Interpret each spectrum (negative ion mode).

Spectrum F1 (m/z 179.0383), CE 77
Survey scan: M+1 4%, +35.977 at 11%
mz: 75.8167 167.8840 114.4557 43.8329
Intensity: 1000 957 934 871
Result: Tentative composition C6H11O4S-. This ion alone may not settle the call. Some main peaks are unassigned, so the spectrum may be mixed. Observed at 215 s.

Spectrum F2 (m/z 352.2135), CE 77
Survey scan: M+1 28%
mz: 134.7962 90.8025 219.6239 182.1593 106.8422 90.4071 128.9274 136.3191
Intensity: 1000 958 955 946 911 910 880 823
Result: Tentative composition C19H30NO5-. This scan alone may not settle the call. Some main peaks are unassigned, so the spectrum may be mixed. Observed at 215 s.

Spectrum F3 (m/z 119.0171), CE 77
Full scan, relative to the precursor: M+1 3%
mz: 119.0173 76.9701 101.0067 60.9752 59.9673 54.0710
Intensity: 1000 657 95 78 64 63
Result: Tentative composition C4H7O2S-. Observed at 213 s.
Fragment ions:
60.9752 CHOS-
76.9701 CHO2S-
101.0067 C4H5OS-
119.0173 precursor

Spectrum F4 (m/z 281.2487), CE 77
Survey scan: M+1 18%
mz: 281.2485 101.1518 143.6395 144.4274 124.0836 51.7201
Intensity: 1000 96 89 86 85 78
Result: Ion formula C18H33O2-; adduct and structure open. This scan alone may not settle the call. Observed at 215 s.

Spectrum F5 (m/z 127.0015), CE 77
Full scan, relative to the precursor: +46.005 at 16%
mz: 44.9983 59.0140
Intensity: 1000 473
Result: Probably not a sample metabolite as such: salt cluster ion, C3H4O4Na-. Observed at 214 s.

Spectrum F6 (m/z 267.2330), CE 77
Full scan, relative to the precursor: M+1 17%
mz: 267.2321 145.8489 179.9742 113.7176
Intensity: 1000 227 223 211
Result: Tentative composition C17H31O2-. This scan alone may not settle the call. Observed at 213 s.

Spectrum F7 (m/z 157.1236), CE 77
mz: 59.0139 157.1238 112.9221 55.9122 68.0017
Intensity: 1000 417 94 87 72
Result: Tentative composition C9H17O2-. The spectrum may be mixed. Observed at 214 s.
Possible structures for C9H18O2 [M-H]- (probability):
25% Heptyl acetate, CCCCCCCOC(C)=O
75% other
Fragment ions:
59.0139 C2H3O2-
157.1238 precursor

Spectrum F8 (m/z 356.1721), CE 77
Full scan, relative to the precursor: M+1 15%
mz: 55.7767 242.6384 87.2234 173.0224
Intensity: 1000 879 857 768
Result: Tentative composition C17H26NO7-. This scan alone may not settle the call. Some main peaks are unassigned, so the spectrum may be mixed. Observed at 214 s.

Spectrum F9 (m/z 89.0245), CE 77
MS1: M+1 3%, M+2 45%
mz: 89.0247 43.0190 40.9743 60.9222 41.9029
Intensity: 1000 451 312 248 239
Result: Tentative composition C3H5O3-. Observed at 213 s.

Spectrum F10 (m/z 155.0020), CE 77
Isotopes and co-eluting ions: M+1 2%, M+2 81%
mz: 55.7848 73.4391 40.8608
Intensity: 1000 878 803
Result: Tentative composition C3H7O5S-. This scan alone may not settle the call. Some main peaks are unassigned, so the spectrum may be mixed. Observed at 214 s.

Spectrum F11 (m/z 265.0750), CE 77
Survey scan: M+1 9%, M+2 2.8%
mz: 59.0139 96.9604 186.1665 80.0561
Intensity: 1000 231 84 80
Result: Ion formula C10H17O6S-; adduct and structure open. This scan alone may not settle the call. Observed at 216 s.
Fragment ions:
59.0139 C2H3O2-
96.9604 HO4S-

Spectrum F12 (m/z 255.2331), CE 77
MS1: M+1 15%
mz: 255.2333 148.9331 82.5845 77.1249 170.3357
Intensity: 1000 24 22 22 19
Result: Ion formula C16H31O2-; adduct and structure open. This scan alone may not settle the call. Observed at 213 s.

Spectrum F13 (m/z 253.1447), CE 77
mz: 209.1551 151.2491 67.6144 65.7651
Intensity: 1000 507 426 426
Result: Ion formula C14H21O4-; adduct and structure open. This scan alone may not settle the call. The spectrum may be mixed. Observed at 213 s.

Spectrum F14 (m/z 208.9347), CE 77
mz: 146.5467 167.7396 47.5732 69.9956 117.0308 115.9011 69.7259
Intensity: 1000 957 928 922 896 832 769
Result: Tentative composition C2H6ClO5S2-. This ion alone may not settle the call. Some main peaks are unassigned, so the spectrum may be mixed. Observed at 213 s.

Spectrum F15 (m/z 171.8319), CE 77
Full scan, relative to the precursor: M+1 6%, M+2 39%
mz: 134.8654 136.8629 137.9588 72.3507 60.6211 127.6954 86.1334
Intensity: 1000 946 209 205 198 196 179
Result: Likely inorganic or metal-containing ion. This scan alone may not settle the call. Observed at 214 s.

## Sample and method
Instrument: Thermo Orbitrap Exploris 240
Run type: blank
Sample metadata: material: Bacterial cells
Data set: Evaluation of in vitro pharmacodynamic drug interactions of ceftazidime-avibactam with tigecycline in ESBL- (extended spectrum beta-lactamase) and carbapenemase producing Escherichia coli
